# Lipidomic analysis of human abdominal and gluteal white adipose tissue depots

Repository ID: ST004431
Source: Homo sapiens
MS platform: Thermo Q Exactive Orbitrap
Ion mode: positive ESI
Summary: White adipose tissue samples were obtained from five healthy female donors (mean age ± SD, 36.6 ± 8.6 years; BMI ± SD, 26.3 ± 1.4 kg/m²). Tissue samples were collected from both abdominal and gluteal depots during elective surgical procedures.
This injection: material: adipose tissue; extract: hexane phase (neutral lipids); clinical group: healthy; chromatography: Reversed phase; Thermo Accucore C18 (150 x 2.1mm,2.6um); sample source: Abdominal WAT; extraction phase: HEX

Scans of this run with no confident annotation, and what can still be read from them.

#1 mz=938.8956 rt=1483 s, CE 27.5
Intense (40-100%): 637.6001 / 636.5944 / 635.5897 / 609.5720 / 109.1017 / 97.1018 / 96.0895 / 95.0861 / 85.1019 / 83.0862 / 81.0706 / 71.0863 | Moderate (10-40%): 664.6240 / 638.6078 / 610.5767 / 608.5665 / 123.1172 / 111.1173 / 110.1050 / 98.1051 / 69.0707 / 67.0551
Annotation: Fragments with one fitting formula: 111.1173 C8H15+, 109.1017 C8H13+, 97.1018 C7H13+, 95.0861 C7H11+, 85.1019 C6H13+, 83.0862 C6H11+, 81.0706 C6H9+, 71.0863 C5H11+, 69.0707 C5H9+, 67.0551 C5H7+. No confident formula. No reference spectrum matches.

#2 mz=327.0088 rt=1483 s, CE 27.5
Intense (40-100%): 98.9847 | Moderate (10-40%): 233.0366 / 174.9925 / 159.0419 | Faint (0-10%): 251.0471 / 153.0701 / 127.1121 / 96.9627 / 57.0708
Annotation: Ion formula probably C9H19Cl3O4P+. The spectrum may be mixed.

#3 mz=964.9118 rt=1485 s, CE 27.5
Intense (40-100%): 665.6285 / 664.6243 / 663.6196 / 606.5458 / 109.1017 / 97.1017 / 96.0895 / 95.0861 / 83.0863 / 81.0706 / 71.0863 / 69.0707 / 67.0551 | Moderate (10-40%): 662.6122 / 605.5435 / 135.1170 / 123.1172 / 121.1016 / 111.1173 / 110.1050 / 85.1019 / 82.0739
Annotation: Fragments with one fitting formula: 111.1173 C8H15+, 109.1017 C8H13+, 97.1017 C7H13+, 95.0861 C7H11+, 85.1019 C6H13+, 83.0863 C6H11+, 81.0706 C6H9+, 71.0863 C5H11+, 69.0707 C5H9+, 67.0551 C5H7+. No confident formula. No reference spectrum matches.

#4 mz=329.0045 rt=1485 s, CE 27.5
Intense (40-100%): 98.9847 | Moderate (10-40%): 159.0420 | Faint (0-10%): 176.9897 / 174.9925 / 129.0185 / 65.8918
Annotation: Ion formula probably C9H19Cl3O4P+. What was isolated is the M+2 isotope of that ion.

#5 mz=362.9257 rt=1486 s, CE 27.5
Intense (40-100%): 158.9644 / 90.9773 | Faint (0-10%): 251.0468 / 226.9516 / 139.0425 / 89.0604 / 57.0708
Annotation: Likely salt cluster ion: C5H5O10Na6+. Confidence 0.94.

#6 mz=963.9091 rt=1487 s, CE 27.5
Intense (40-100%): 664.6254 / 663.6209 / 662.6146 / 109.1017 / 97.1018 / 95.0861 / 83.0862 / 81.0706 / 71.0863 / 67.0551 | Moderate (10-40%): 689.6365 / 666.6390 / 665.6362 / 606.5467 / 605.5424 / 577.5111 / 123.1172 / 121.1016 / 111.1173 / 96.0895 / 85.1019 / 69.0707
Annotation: Fragments with one fitting formula: 111.1173 C8H15+, 109.1017 C8H13+, 97.1018 C7H13+, 95.0861 C7H11+, 85.1019 C6H13+, 83.0862 C6H11+, 81.0706 C6H9+, 71.0863 C5H11+, 69.0707 C5H9+, 67.0551 C5H7+. No confident formula. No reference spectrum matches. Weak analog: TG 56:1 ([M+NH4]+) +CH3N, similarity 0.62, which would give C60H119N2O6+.

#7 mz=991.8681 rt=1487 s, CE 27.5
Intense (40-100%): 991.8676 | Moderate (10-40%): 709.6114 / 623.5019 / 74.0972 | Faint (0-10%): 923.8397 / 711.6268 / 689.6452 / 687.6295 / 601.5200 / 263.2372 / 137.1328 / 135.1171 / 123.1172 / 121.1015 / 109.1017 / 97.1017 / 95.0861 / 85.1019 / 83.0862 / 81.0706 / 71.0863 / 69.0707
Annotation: Composition C63H116NaO6+; not identified further. Confidence 0.96.
Fragment ions: 69.0707: C5H9+; 71.0863: C5H11+; 81.0706: C6H9+; 83.0862: C6H11+; 85.1019: C6H13+; 95.0861: C7H11+; 97.1017: C7H13+; 109.1017: C8H13+; 137.1328: C10H17+; 623.5019: C39H68NaO4+; 709.6114: C45H82NaO4+; 991.8676: C63H116NaO6+ precursor

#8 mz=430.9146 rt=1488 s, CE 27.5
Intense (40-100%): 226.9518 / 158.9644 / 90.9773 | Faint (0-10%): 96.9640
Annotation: Likely salt cluster ion: C6H6O12Na7+. Confidence 0.84.

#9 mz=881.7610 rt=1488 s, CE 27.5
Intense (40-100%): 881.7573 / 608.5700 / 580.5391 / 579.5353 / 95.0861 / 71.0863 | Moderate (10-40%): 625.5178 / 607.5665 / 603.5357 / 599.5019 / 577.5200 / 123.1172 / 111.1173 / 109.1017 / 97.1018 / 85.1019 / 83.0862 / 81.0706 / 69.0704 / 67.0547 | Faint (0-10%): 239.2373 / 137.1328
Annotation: Composition C55H102NaO6+; not identified further. This scan alone may not settle the call. Confidence 0.94. The spectrum may be mixed.
Fragment ions: 67.0547: C5H7+; 69.0704: C5H9+; 71.0863: C5H11+; 81.0706: C6H9+; 83.0862: C6H11+; 85.1019: C6H13+; 95.0861: C7H11+; 97.1018: C7H13+; 109.1017: C8H13+; 111.1173: C8H15+; 137.1328: C10H17+; 239.2373: C16H31O+; 599.5019: C37H68NaO4+; 607.5665: C37H76NaO4+; 625.5178: C39H70NaO4+; 881.7573: C55H102NaO6+ precursor

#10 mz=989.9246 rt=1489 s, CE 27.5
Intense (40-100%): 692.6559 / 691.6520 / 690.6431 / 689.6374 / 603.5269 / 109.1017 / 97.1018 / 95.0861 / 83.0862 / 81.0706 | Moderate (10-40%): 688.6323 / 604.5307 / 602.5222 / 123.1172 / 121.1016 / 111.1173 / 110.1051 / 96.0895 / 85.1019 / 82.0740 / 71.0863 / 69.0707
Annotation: Ion formula probably C62H121N2O6+. Another ion of the same compound would help confirm this. Confidence 0.88.
Fragment ions: 69.0707: C5H9+; 71.0863: C5H11+; 81.0706: C6H9+; 83.0862: C6H11+; 85.1019: C6H13+; 95.0861: C7H11+; 97.1018: C7H13+; 109.1017: C8H13+; 111.1173: C8H15+; 603.5269: C38H69NO4+•; 604.5307: C38H70NO4+; 689.6374: C44H83NO4+•; 690.6431: C44H84NO4+; 692.6559: C44H86NO4+

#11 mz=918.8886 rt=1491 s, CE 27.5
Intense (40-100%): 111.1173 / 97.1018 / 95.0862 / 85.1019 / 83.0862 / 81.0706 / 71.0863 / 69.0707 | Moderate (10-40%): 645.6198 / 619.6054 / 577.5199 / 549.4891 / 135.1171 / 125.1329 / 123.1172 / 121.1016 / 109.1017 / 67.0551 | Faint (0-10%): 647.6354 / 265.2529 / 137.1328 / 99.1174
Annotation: Ion formula probably C59H116NO5+.
Fragment ions: 67.0551: C5H7+; 69.0707: C5H9+; 71.0863: C5H11+; 81.0706: C6H9+; 83.0862: C6H11+; 85.1019: C6H13+; 95.0862: C7H11+; 97.1018: C7H13+; 99.1174: C7H15+; 109.1017: C8H13+; 111.1173: C8H15+; 125.1329: C9H17+; 137.1328: C10H17+; 265.2529: C18H33O+; 549.4891: C35H65O4+; 577.5199: C37H69O4+; 619.6054: C41H79O3+; 645.6198: C43H81O3+; 647.6354: C43H83O3+

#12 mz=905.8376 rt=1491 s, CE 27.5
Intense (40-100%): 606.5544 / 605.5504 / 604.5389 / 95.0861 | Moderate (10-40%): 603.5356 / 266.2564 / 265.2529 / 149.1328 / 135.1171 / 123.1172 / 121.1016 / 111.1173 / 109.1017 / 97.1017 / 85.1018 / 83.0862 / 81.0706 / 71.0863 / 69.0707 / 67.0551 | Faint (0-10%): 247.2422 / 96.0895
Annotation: Fragments with one fitting formula: 111.1173 C8H15+, 109.1017 C8H13+, 97.1017 C7H13+, 95.0861 C7H11+, 85.1018 C6H13+, 83.0862 C6H11+, 81.0706 C6H9+, 71.0863 C5H11+, 69.0707 C5H9+, 67.0551 C5H7+. No confident formula. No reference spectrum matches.

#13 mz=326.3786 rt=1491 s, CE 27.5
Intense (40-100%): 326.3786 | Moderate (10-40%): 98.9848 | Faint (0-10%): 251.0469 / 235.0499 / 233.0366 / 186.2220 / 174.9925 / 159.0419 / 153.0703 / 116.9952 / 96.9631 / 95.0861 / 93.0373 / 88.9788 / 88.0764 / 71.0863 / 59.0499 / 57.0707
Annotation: Ion formula probably C22H48N+.

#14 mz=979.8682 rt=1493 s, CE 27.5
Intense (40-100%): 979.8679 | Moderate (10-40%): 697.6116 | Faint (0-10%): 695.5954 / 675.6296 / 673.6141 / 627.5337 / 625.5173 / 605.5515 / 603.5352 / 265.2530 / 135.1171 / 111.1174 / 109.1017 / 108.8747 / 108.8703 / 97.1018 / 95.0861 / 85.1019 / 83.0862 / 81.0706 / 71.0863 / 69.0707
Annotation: Ion formula probably C62H116NaO6+.
Fragment ions: 69.0707: C5H9+; 71.0863: C5H11+; 81.0706: C6H9+; 83.0862: C6H11+; 85.1019: C6H13+; 95.0861: C7H11+; 97.1018: C7H13+; 109.1017: C8H13+; 111.1174: C8H15+; 265.2530: C18H33O+; 603.5352: C37H72NaO4+; 625.5173: C39H70NaO4+; 627.5337: C39H72NaO4+; 697.6116: C44H82NaO4+; 979.8679: C62H116NaO6+ precursor

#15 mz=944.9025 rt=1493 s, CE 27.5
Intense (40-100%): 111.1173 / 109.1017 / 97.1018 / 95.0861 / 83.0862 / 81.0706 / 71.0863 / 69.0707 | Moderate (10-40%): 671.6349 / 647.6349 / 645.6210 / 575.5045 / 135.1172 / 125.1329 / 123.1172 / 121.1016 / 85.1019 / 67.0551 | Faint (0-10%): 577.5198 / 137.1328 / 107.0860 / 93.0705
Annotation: Ion formula probably C61H118NO5+.
Fragment ions: 67.0551: C5H7+; 69.0707: C5H9+; 71.0863: C5H11+; 81.0706: C6H9+; 83.0862: C6H11+; 85.1019: C6H13+; 93.0705: C7H9+; 95.0861: C7H11+; 97.1018: C7H13+; 107.0860: C8H11+; 109.1017: C8H13+; 111.1173: C8H15+; 125.1329: C9H17+; 137.1328: C10H17+; 575.5045: C37H67O4+; 577.5198: C37H69O4+; 645.6210: C43H81O3+; 647.6349: C43H83O3+; 671.6349: C45H83O3+

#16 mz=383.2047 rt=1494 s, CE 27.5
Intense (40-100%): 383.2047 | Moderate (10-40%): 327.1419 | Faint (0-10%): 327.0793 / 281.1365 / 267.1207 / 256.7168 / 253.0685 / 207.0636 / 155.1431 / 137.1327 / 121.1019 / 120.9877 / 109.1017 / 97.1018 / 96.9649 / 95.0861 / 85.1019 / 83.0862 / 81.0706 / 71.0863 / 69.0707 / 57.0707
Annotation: Likely Tributyl citrate, CCCCOC(=O)CC(O)(CC(=O)OCCCC)C(=O)OCCCC (C18H32O7, [M+Na]+). Confidence 0.84.
Fragment ions: 57.0707: C4H9+; 69.0707: C5H9+; 71.0863: C5H11+; 81.0706: C6H9+; 83.0862: C6H11+; 85.1019: C6H13+; 95.0861: C7H11+; 97.1018: C7H13+; 109.1017: C8H13+; 137.1327: C10H17+; 155.1431: C10H19O+; 207.0636: C9H12NaO4+; 253.0685: C10H14NaO6+; 267.1207: C12H20NaO5+; 281.1365: C13H22NaO5+; 327.1419: C14H24NaO7+; 383.2047: C18H32NaO7+ precursor
Chance of each structure for C18H32O7 [M+Na]+: Tributyl citrate, CCCCOC(=O)CC(O)(CC(=O)OCCCC)C(=O)OCCCC 0.84; tris(2-methylpropyl) 2-hydroxypropane-1,2,3-tricarboxylate, CC(C)COC(=O)CC(O)(CC(=O)OCC(C)C)C(=O)OCC(C)C 0.06; not listed 0.10

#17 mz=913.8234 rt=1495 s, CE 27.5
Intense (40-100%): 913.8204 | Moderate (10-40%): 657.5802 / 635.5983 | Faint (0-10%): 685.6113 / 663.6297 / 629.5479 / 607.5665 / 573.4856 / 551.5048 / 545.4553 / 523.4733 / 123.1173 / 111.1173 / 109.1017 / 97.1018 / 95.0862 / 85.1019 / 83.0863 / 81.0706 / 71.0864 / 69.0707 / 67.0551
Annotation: Ion C57H110NaO6+, likely [M+Na]+ of C57H110O6; structure open. Likely class: Glycerolipids. This scan alone may not settle the call. Confidence 0.91.
Fragment ions: 67.0551: C5H7+; 69.0707: C5H9+; 71.0864: C5H11+; 81.0706: C6H9+; 83.0863: C6H11+; 85.1019: C6H13+; 95.0862: C7H11+; 97.1018: C7H13+; 109.1017: C8H13+; 111.1173: C8H15+; 545.4553: C33H62NaO4+; 607.5665: C37H76NaO4+; 657.5802: C41H78NaO4+; 685.6113: C43H82NaO4+; 913.8204: C57H110NaO6+ precursor

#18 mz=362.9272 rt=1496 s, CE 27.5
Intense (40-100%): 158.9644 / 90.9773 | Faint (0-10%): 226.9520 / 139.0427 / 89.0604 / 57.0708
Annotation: Likely salt cluster ion: C5H5O10Na6+. Confidence 0.94.

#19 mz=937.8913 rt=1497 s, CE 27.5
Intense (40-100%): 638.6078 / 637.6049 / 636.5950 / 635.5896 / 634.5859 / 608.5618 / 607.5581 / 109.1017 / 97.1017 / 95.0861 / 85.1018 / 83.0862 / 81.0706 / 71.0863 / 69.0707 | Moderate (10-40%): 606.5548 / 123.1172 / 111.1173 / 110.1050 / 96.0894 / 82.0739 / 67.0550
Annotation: Fragments with one fitting formula: 111.1173 C8H15+, 109.1017 C8H13+, 97.1017 C7H13+, 95.0861 C7H11+, 85.1018 C6H13+, 83.0862 C6H11+, 81.0706 C6H9+, 71.0863 C5H11+, 69.0707 C5H9+, 67.0550 C5H7+. No confident formula. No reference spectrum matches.

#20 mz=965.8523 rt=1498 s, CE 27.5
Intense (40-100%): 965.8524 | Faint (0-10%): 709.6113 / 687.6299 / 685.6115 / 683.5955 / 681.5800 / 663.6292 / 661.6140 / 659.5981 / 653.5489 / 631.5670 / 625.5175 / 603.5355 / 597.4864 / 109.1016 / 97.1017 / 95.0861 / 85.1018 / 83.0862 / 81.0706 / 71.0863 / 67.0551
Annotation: Ion C61H114NaO6+, likely [M+Na]+ of C61H114O6; structure open. Confidence 0.89.
Fragment ions: 67.0551: C5H7+; 71.0863: C5H11+; 81.0706: C6H9+; 83.0862: C6H11+; 85.1018: C6H13+; 95.0861: C7H11+; 97.1017: C7H13+; 109.1016: C8H13+; 597.4864: C37H66NaO4+; 625.5175: C39H70NaO4+; 653.5489: C41H74NaO4+; 663.6292: C41H84NaO4+; 685.6115: C43H82NaO4+; 965.8524: C61H114NaO6+ precursor

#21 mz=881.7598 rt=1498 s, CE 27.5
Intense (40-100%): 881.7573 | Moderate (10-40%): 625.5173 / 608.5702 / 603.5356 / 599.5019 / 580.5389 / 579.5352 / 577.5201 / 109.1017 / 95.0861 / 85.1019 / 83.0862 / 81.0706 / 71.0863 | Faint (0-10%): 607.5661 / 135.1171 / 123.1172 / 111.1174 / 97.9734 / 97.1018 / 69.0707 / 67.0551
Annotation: Ion formula probably C55H102NaO6+. Confidence 0.73.
Fragment ions: 67.0551: C5H7+; 69.0707: C5H9+; 71.0863: C5H11+; 81.0706: C6H9+; 83.0862: C6H11+; 85.1019: C6H13+; 95.0861: C7H11+; 97.1018: C7H13+; 109.1017: C8H13+; 111.1174: C8H15+; 579.5352: C35H72NaO4+; 599.5019: C37H68NaO4+; 607.5661: C37H76NaO4+; 625.5173: C39H70NaO4+; 881.7573: C55H102NaO6+ precursor

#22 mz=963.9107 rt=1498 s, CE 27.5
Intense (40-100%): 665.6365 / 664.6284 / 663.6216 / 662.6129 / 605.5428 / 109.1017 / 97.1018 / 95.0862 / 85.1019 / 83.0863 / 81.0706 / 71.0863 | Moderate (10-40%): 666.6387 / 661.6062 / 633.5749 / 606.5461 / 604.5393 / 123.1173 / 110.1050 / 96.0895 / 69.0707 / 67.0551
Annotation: Ion formula probably C60H119N2O6+. Another ion of the same compound would help confirm this. Confidence 0.74.
Fragment ions: 67.0551: C5H7+; 69.0707: C5H9+; 71.0863: C5H11+; 81.0706: C6H9+; 83.0863: C6H11+; 85.1019: C6H13+; 95.0862: C7H11+; 97.1018: C7H13+; 109.1017: C8H13+; 605.5428: C38H71NO4+•; 662.6129: C42H80NO4+; 664.6284: C42H82NO4+
